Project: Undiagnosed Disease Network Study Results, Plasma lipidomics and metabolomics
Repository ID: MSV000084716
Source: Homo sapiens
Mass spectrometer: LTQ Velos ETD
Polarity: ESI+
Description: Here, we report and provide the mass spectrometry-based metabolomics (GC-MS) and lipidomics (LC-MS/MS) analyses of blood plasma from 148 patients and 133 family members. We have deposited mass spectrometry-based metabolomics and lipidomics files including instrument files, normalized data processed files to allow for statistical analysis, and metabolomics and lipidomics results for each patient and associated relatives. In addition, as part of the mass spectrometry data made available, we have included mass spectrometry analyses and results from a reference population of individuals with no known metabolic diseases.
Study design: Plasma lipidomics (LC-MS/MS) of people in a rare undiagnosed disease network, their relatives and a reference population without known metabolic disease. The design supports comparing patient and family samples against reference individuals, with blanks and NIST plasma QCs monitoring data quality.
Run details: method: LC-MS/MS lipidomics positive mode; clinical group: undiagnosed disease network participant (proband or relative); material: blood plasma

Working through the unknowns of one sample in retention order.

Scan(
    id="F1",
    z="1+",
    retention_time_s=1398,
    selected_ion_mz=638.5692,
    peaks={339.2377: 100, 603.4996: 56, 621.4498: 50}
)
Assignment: Ion formula probably C39H76NO5+. This scan alone may not settle the call. Much of the strong signal is not assigned to this ion.

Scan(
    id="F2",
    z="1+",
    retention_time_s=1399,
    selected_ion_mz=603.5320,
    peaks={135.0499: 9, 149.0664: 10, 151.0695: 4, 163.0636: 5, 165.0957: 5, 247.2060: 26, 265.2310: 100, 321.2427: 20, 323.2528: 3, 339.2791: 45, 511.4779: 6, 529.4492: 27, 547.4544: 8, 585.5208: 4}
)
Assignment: Ion formula probably C39H71O4+. This scan alone may not settle the call. Much of the strong signal is not assigned to this ion.

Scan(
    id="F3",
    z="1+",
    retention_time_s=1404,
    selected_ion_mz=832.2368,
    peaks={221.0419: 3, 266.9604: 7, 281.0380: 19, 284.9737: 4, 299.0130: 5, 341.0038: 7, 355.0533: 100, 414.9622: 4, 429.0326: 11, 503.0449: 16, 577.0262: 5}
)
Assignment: Likely siloxane background ion. This scan alone may not settle the call. Estimated probability 0.93.

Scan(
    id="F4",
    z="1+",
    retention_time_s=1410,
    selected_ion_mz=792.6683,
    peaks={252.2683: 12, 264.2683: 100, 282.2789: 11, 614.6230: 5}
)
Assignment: Probably HexCer 42:2;O2, C48H91NO8, as [M+H-H2O]+. Estimated probability 0.82.

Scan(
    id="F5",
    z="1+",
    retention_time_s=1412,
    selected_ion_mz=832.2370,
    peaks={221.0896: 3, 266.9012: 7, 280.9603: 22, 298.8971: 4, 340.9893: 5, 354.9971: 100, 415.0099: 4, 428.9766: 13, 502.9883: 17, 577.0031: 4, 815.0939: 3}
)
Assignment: Likely siloxane background ion. This scan alone may not settle the call. Estimated probability 0.93.

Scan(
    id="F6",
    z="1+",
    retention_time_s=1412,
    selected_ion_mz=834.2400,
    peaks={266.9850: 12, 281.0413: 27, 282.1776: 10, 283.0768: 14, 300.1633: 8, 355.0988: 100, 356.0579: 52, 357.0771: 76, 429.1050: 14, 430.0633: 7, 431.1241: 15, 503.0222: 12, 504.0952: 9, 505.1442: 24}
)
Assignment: Likely siloxane background ion. This scan alone may not settle the call. Estimated probability 0.93.

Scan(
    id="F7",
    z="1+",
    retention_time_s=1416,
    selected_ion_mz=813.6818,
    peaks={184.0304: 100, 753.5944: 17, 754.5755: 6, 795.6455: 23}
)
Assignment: Tentatively the lipid SM 42:2;O2 (C47H93N2O6P, [M+H]+). This scan alone may not settle the call. Estimated probability 0.70.

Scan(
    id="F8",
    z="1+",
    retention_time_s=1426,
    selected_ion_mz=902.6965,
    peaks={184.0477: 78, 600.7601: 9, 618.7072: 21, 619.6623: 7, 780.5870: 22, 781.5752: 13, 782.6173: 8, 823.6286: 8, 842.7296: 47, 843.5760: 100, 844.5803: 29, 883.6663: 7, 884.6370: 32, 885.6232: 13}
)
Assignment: Ion formula probably C54H97NO7P+. This scan alone may not settle the call.

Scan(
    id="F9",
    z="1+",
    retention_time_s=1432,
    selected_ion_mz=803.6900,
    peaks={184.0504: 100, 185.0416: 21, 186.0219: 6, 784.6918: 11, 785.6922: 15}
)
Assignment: Ion formula probably C46H94N2O6P+. What was isolated is the M+2 isotope of that ion.

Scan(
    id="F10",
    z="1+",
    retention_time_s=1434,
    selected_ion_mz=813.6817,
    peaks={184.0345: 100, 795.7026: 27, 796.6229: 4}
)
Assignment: Ion formula probably C47H94N2O6P+. Much of the strong signal is not assigned to this ion.

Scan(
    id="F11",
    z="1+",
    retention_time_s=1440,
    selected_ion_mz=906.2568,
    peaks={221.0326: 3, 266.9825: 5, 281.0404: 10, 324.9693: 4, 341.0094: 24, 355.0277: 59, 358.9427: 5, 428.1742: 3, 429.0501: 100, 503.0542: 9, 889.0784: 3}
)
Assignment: Likely siloxane background ion. This scan alone may not settle the call. Estimated probability 0.93.

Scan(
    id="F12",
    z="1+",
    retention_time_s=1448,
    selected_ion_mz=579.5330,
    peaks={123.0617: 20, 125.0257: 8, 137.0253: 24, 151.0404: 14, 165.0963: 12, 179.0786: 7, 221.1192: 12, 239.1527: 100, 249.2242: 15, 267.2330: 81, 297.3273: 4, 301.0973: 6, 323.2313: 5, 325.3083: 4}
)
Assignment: Ion formula C37H71O4+; adduct and structure open. This scan alone may not settle the call.

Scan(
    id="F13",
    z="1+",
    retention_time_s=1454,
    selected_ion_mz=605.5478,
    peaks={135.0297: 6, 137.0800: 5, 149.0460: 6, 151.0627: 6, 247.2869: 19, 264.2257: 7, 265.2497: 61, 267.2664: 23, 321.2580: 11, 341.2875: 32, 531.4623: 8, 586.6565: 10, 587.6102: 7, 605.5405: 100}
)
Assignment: Fragments with one fitting formula: 135.0297 C5H3N4O+.

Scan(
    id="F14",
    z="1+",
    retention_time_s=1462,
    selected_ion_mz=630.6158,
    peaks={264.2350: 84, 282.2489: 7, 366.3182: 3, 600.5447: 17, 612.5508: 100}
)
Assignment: Ion formula probably C42H80NO2+. This scan alone may not settle the call. Much of the strong signal is not assigned to this ion.

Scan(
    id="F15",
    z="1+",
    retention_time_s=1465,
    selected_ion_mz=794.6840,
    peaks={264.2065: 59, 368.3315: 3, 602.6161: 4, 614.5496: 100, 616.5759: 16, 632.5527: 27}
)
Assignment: Ion C48H92NO7+, likely [M+H-H2O]+ of C48H93NO8; structure open. Class: Sphingolipids. This scan alone may not settle the call. Estimated probability 0.92.

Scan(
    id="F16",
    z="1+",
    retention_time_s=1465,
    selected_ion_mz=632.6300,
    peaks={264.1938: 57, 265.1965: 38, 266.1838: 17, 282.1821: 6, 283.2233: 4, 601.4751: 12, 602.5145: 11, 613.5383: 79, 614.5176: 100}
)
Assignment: Ion formula C42H82NO2+; adduct and structure open. This scan alone may not settle the call. Much of the strong signal is not assigned to this ion.

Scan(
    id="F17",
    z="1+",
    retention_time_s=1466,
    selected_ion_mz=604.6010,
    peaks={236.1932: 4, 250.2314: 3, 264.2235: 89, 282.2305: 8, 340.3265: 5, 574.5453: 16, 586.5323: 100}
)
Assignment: Ion formula probably C40H78NO2+. This scan alone may not settle the call. Much of the strong signal is not assigned to this ion.

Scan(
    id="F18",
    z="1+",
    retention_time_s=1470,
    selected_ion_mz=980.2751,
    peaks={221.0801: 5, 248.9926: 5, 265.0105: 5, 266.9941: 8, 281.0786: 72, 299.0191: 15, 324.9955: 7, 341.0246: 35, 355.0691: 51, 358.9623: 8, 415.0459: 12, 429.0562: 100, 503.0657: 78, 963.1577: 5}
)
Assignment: Ion C45H51NNaO22+, likely [M+Na]+ of C45H51NO22; structure open. This scan alone may not settle the call. Estimated probability 0.74.

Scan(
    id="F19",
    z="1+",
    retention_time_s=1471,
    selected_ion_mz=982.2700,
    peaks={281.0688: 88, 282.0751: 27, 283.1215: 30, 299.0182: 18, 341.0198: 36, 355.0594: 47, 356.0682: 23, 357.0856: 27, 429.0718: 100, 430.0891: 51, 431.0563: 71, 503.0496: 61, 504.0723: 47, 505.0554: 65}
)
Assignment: Likely siloxane background ion. This scan alone may not settle the call. Estimated probability 0.93.

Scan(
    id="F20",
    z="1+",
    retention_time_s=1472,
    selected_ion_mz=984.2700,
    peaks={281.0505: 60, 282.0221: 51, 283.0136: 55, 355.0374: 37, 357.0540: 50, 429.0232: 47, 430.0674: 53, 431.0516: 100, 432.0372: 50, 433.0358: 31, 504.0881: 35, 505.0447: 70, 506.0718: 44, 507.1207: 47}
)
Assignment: Likely siloxane background ion. This scan alone may not settle the call. Estimated probability 0.92.

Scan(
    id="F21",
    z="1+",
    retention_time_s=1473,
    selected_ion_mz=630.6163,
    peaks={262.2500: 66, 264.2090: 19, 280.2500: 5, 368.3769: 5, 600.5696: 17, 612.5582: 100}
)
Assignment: Ion formula probably C42H80NO2+. This scan alone may not settle the call. Much of the strong signal is not assigned to this ion.

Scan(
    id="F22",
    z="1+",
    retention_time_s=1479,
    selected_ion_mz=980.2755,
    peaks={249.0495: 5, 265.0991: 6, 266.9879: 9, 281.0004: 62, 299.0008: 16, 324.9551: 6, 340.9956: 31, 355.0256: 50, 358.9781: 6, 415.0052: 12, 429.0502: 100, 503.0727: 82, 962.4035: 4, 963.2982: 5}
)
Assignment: Ion C45H51NNaO22+, likely [M+Na]+ of C45H51NO22; structure open. This scan alone may not settle the call. Estimated probability 0.90.

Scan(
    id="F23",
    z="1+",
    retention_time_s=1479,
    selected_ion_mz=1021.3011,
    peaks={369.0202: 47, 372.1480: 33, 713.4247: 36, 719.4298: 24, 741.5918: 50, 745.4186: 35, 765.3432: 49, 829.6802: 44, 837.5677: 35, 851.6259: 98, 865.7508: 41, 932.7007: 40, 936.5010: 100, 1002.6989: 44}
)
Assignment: Ion formula probably C47H54N2NaO22+. This ion alone may not settle the call.

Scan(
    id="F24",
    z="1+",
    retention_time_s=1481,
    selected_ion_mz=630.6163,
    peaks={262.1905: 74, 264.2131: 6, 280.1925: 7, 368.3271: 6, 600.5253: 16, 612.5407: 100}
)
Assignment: Ion formula C42H80NO2+; adduct and structure open. This scan alone may not settle the call. Much of the strong signal is not assigned to this ion.

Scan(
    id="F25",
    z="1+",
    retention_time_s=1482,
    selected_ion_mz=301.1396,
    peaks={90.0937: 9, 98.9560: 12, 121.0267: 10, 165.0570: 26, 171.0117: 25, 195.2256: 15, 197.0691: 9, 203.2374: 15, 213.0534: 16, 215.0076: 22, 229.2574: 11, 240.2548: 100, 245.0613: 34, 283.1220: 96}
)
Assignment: Ion formula probably C16H22NaO4+. This scan alone may not settle the call.

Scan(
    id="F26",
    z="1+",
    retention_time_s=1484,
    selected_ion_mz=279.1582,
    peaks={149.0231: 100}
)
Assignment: Ion C16H23O4+, likely [M+H]+ of C16H22O4; structure open. Class: Benzene and substituted derivatives. Estimated probability 0.77.
Chance of each structure for C16H22O4 [M+H]+: Dibutyl phthalate, CCCCOC(=O)c1ccccc1C(=O)OCCCC 0.27 | Diisobutyl phthalate, CC(C)COC(=O)c1ccccc1C(=O)OCC(C)C 0.08 | Octyl hydrogen phthalate, CCCCCCCCOC(=O)c1ccccc1C(=O)O 0.07 | not listed 0.58

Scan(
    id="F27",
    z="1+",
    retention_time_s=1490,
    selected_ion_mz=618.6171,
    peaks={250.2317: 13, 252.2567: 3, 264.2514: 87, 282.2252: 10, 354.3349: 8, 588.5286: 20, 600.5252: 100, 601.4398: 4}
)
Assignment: Ion formula C41H80NO2+; adduct and structure open. This scan alone may not settle the call. Much of the strong signal is not assigned to this ion.

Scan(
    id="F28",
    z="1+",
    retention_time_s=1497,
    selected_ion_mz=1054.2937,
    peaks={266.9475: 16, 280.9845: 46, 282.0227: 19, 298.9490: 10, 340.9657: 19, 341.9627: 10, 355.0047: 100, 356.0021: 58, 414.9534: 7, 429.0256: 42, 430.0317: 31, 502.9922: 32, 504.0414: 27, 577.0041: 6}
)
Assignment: Likely siloxane background ion. This scan alone may not settle the call. Estimated probability 0.93.

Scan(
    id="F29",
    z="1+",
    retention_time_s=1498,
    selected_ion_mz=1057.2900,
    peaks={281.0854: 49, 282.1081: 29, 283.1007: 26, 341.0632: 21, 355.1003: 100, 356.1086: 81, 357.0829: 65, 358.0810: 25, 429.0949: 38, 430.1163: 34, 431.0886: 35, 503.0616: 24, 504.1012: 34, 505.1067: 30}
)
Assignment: Likely siloxane background ion. This scan alone may not settle the call. Estimated probability 0.93.
